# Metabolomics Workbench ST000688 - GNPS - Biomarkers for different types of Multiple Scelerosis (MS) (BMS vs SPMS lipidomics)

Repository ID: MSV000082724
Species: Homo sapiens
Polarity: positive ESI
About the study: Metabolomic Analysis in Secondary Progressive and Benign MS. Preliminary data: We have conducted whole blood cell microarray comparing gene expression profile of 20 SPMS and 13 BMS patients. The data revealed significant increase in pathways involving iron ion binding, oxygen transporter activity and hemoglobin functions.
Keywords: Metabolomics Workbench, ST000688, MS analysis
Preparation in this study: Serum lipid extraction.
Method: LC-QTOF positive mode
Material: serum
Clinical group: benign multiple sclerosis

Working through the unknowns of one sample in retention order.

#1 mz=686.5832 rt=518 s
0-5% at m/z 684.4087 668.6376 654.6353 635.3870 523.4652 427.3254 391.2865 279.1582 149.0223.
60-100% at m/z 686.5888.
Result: Reads as inorganic or metal-containing ion. A better scan would help confirm this. (p = 0.78)

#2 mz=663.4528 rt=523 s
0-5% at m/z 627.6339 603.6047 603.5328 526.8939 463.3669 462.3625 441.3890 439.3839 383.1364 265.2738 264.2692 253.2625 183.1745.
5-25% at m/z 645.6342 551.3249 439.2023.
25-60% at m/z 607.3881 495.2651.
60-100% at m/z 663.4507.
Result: Likely Tris(2,4-di-tert-butylphenyl)phosphate, CC(C)(C)c1ccc(OP(=O)(Oc2ccc(C(C)(C)C)cc2C(C)(C)C)Oc2ccc(C(C)(C)C)cc2C(C)(C)C)c(C(C)(C)C)c1 or a close isomer (C42H63O4P, [M+H]+). Likely class: Organic phosphoric acids and derivatives. (p = 0.80).
Chance of each structure for C42H63O4P [M+H]+: Tris(2,4-di-tert-butylphenyl)phosphate, CC(C)(C)c1ccc(OP(=O)(Oc2ccc(C(C)(C)C)cc2C(C)(C)C)Oc2ccc(C(C)(C)C)cc2C(C)(C)C)c(C(C)(C)C)c1: 42% | tris(3,5-ditert-butylphenyl) phosphate, CC(C)(C)c1cc(OP(=O)(Oc2cc(C(C)(C)C)cc(C(C)(C)C)c2)Oc2cc(C(C)(C)C)cc(C(C)(C)C)c2)cc(C(C)(C)C)c1: 6% | tris(2,5-ditert-butylphenyl) phosphate, CC(C)(C)c1ccc(C(C)(C)C)c(OP(=O)(Oc2cc(C(C)(C)C)ccc2C(C)(C)C)Oc2cc(C(C)(C)C)ccc2C(C)(C)C)c1: 4% | tris(3,4-ditert-butylphenyl) phosphate, CC(C)(C)c1ccc(OP(=O)(Oc2ccc(C(C)(C)C)c(C(C)(C)C)c2)Oc2ccc(C(C)(C)C)c(C(C)(C)C)c2)cc1C(C)(C)C: 4% | none of these: 44%
Peak formulas, by exact mass: 663.4507 = precursor | 607.3881 = C38H56O4P+ | 551.3249 = C34H48O4P+ | 495.2651 = C30H40O4P+ | 439.2023 = C26H32O4P+ | 183.1745 = C12H23O+

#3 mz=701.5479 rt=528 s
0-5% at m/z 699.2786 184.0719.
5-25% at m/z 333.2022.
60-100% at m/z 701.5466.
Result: Ion C45H74NaO4+, likely [M+Na]+ of C45H74O4; structure open. Another ion of the same compound would help confirm this. (p = 0.89).
Peak formulas, by exact mass: 701.5466 = precursor | 333.2022 = C18H30NaO4+ | 184.0719 = C9H12O4+•

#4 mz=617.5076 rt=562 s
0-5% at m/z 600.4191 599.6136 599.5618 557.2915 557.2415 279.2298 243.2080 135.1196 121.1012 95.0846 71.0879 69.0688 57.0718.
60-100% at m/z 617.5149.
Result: Low-mass fragments fit 121.1012 C9H13+, 95.0846 C7H11+, 69.0688 C5H9+.

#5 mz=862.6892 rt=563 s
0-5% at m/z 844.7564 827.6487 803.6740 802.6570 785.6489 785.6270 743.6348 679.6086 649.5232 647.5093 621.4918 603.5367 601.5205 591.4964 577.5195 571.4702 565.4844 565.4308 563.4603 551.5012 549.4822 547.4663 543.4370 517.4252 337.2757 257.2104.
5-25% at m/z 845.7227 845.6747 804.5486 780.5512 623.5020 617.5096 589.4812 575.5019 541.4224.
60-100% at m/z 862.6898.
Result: Ion formula probably C55H92NO6+. Likely class: Glycerolipids. (p = 0.76).
Peak formulas, by exact mass: 862.6898 = precursor | 827.6487 = C55H87O5+ | 803.6740 = C53H89NO4+• | 785.6489 = C49H87NO6+• | 785.6270 = C52H83NO4+• | 743.6348 = C51H83O3+ | 649.5232 = C39H71NO6+• | 647.5093 = C39H69NO6+• | 623.5020 = C41H67O4+ | 621.4918 = C37H67NO6+• | 617.5096 = C39H69O5+ | 591.4964 = C37H67O5+ | 589.4812 = C37H65O5+ | 577.5195 = C37H69O4+ | 575.5019 = C37H67O4+ | 571.4702 = C37H63O4+ | 565.4308 = C33H59NO6+• | 551.5012 = C35H67O4+ | 543.4370 = C35H59O4+ | 541.4224 = C35H57O4+ | 517.4252 = C33H57O4+ | 337.2757 = C24H35N+• | 257.2104 = C15H29O3+

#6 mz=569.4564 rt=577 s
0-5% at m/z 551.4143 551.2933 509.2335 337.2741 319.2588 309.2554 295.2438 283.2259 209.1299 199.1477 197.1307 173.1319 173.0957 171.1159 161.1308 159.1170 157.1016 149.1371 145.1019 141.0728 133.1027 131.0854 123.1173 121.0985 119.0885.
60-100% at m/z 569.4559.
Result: Low-mass fragments fit 173.1319 C13H17+, 171.1159 C13H15+, 159.1170 C12H15+, 157.1016 C12H13+, 145.1019 C11H13+, 131.0854 C10H11+, 123.1173 C9H15+.

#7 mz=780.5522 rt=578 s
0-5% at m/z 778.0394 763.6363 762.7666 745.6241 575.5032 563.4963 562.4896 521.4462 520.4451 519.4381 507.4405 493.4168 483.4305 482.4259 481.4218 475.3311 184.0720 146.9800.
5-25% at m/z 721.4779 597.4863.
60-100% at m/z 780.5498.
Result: Likely the lipid PC 34:2 (C42H80NO8P, [M+Na]+). Another ion of the same compound would help confirm this. (p = 0.73).
Peak formulas, by exact mass: 780.5498 = precursor | 721.4779 = C39H71NaO8P+ | 475.3311 = C27H49NaO3P+

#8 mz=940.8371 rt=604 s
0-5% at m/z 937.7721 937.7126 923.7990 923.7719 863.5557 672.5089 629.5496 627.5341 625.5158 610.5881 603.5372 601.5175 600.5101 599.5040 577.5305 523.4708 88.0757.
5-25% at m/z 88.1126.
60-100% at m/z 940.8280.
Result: Ion formula probably C60H110NO6+. (p = 0.74).
Peak formulas, by exact mass: 940.8280 = precursor | 629.5496 = C41H73O4+ | 627.5341 = C41H71O4+ | 625.5158 = C41H69O4+ | 603.5372 = C39H71O4+ | 601.5175 = C39H69O4+ | 599.5040 = C39H67O4+ | 577.5305 = C41H69O+ | 523.4708 = C33H63O4+

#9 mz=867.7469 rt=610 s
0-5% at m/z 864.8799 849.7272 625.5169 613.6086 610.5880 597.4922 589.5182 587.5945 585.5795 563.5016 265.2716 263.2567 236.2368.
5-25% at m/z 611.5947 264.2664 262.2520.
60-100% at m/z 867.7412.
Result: Ion formula probably C56H99O6+. Another ion of the same compound would help confirm this.

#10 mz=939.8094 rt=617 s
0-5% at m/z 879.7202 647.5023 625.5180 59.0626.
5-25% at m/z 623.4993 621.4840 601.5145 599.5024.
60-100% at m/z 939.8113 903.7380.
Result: The ion is C59H107N2O6+. Another ion of the same compound would help confirm this.

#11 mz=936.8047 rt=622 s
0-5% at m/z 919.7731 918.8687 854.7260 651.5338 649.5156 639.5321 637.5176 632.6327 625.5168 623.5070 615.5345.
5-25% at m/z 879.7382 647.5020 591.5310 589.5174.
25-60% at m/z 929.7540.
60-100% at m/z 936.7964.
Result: The ion is C60H106NO6+.

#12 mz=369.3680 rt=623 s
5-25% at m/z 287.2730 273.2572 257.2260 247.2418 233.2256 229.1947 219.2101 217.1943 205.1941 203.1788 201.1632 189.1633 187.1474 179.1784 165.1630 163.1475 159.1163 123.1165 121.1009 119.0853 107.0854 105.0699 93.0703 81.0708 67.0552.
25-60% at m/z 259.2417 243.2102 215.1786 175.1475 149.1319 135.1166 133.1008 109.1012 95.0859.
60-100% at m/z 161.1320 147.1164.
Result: Low-mass fragments fit 165.1630 C12H21+, 163.1475 C12H19+, 161.1320 C12H17+, 159.1163 C12H15+, 149.1319 C11H17+, 147.1164 C11H15+, 135.1166 C10H15+, 133.1008 C10H13+, 123.1165 C9H15+, 121.1009 C9H13+, 119.0853 C9H11+, 109.1012 C8H13+, 107.0854 C8H11+, 105.0699 C8H9+, 95.0859 C7H11+, 93.0703 C7H9+.

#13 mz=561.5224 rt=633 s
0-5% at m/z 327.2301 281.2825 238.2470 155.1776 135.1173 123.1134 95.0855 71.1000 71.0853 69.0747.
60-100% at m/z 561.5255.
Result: Low-mass fragments fit 135.1173 C10H15+, 95.0855 C7H11+, 71.0853 C5H11+.

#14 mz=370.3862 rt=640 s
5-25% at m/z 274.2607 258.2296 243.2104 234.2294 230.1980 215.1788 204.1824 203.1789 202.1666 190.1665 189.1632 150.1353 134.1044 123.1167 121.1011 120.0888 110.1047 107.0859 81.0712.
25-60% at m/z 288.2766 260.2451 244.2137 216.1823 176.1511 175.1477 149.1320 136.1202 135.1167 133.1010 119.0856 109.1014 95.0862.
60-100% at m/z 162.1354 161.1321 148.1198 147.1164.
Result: Low-mass fragments fit 161.1321 C12H17+, 149.1320 C11H17+, 147.1164 C11H15+, 135.1167 C10H15+, 133.1010 C10H13+, 123.1167 C9H15+, 121.1011 C9H13+, 119.0856 C9H11+, 109.1014 C8H13+, 107.0859 C8H11+, 95.0862 C7H11+.

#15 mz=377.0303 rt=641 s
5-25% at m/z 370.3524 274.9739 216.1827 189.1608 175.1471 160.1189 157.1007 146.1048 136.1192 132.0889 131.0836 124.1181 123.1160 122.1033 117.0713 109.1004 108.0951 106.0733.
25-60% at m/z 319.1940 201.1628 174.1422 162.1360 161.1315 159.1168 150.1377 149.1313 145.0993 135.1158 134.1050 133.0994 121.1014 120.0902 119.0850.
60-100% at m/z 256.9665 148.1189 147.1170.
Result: Low-mass fragments fit 161.1315 C12H17+, 159.1168 C12H15+, 157.1007 C12H13+, 147.1170 C11H15+, 135.1158 C10H15+, 123.1160 C9H15+, 121.1014 C9H13+, 119.0850 C9H11+, 109.1004 C8H13+.

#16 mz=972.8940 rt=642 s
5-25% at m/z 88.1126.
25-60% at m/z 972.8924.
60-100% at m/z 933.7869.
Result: Ion formula probably C62H118NO6+.
